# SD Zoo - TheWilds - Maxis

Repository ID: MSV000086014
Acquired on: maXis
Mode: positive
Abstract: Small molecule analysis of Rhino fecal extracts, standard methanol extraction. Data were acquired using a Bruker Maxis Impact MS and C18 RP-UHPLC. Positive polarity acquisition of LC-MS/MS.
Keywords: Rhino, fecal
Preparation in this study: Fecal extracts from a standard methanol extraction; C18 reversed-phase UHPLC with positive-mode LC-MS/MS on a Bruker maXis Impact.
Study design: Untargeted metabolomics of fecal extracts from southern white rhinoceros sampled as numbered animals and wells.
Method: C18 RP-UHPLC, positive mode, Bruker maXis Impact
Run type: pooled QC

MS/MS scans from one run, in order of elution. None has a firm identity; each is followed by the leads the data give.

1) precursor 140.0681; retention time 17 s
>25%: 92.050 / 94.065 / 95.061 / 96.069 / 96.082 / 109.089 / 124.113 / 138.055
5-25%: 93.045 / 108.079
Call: Low-mass fragments fit 95.061 C5H7N2+, 93.045 C5H5N2+.

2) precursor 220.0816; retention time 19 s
>25%: 82.065 [C5H8N+] / 84.044 [C4H6NO+] / 110.061 [C6H8NO+] / 128.071 [C6H10NO2+ loss of C2H4O4] / 156.065 [C7H10NO3+ loss of CH2O2 + H2O] / 174.076 [C7H12NO4+ loss of CH2O2]
5-25%: 85.028 [C4H5O2+] / 129.074 / 138.055 [C7H8NO2+ loss of CH6O4] / 218.140
Call: Tentatively 2-(1-carboxyethylamino)pentanedioic acid, CC(NC(CCC(=O)O)C(=O)O)C(=O)O (C8H13NO6, [M+H]+). Class: Carboxylic acids and derivatives. (p = 0.56).
Chance of each structure for C8H13NO6 [M+H]+: 2-(1-carboxyethylamino)pentanedioic acid, CC(NC(CCC(=O)O)C(=O)O)C(=O)O 0.56 | none of these 0.44

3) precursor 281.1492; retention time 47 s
>25%: 134.061 [C8H8NO+] / 235.144 [C13H19N2O2+ loss of CH2O2] / 281.149 [C14H21N2O4+ (precursor)]
5-25%: 107.050 [C7H7O+] / 121.066 [C8H9O+] / 133.065 [C9H9O+] / 136.062 / 147.043 [C9H7O2+] / 148.076 [C9H10NO+] / 176.071 [C10H10NO2+]
Call: Best ion formula, uncertain: C14H21N2O4+. (p = 0.90).
Chance of each structure for C14H20N2O4 [M+H]+: CCC(C)C(N=Cc1c(CO)cnc(C)c1O)C(=O)O 0.17 | Val-Tyr, CC(C)C(N)C(=O)NC(Cc1ccc(O)cc1)C(=O)O 0.03 | none of these 0.80

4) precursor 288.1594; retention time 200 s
>25%: 119.049 [C8H7O+] / 124.111 / 142.123 [C8H16NO+] / 147.045 [C9H7O2+] / 288.158 [C17H22NO3+ (precursor)]
5-25%: 148.045 / 163.149 / 229.048 / 261.101 / 271.083
Call: C17H22NO3+; most likely C17H21NO3 as [M+H]+. No structure assigned. (p = 0.80).
Chance of each structure for C17H21NO3 [M+H]+: Thesinine, O=C(C=Cc1ccc(O)cc1)OCC1CCN2CCCC12 0.21 | none of these 0.79

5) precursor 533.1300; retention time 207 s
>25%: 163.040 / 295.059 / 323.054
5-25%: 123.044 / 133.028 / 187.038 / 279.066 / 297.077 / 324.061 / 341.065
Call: C25H25O13+; most likely C25H24O13 as [M+H]+. No structure assigned.

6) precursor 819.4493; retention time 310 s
>25%: 819.450 [C42H68NaO14+ (precursor)]
5-25%: 361.075 [C12H18NaO11+]
<5%: 137.059 [C8H9O2+] / 197.078 [C8H14NaO4+] / 269.066 [C12H13O7+] / 315.095 / 343.064 [C12H16NaO10+] / 362.080 / 379.095 / 481.366 [C30H50NaO3+]
Call: Best ion formula, uncertain: C42H68NaO14+. (p = 0.79).
Chance of each structure for C42H68O14 [M+Na]+: Soyasaponin III, CC1(C)CC(O)C2(C)CCC3(C)C(=CCC4C5(C)CCC(OC6OC(C(=O)O)C(O)C(O)C6OC6OC(CO)C(O)C(O)C6O)C(C)(CO)C5CCC43C)C2C1 0.30 | CC1(C)CCC2(CO)C(O)CC3(C)C(=CCC4C5(C)CCC(OC6OC(C(=O)O)C(O)C(OC7OC(CO)C(O)C(O)C7O)C6O)C(C)(C)C5CCC43C)C2C1 0.05 | none of these 0.65

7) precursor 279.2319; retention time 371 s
>25%: 81.071 [C6H9+] / 93.070 [C7H9+] / 95.086 [C7H11+]
5-25%: 67.055 [C5H7+] / 79.054 [C6H7+] / 91.054 [C7H7+] / 107.086 [C8H11+] / 109.101 [C8H13+] / 119.088 / 131.086 [C10H11+]
Call: Likely the lipid FA 18:3 (C18H30O2, [M+H]+). (p = 0.81)

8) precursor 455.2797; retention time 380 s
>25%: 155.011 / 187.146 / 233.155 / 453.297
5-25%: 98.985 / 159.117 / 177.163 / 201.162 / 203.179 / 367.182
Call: Low-mass fragments fit 159.117 C12H15+.

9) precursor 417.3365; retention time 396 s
>25%: 95.086 [C7H11+] / 135.118 [C10H15+] / 147.117 [C11H15+] / 149.132 [C11H17+] / 161.133 [C12H17+] / 175.148 [C13H19+] / 215.180 [C16H23+] / 399.324 / 400.328
5-25%: 237.186 [C15H25O2+]
Call: Ion formula C27H45O3+; adduct and structure open. (p = 1.00)

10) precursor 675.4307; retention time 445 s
>25%: 675.430 [C34H60N4NaO8+ (precursor)]
5-25%: 603.374 [C30H52N4NaO7+ loss of C4H8O] / 604.377
<5%: 209.077 [C6H13N2O6+] / 255.121 [C11H20NaO5+] / 277.155 [C15H21N2O3+] / 369.187 / 476.274 [C23H39N3NaO6+] / 490.294 [C28H42O7+•] / 548.334
Call: Best ion formula, uncertain: C34H60N4NaO8+. (p = 0.55)
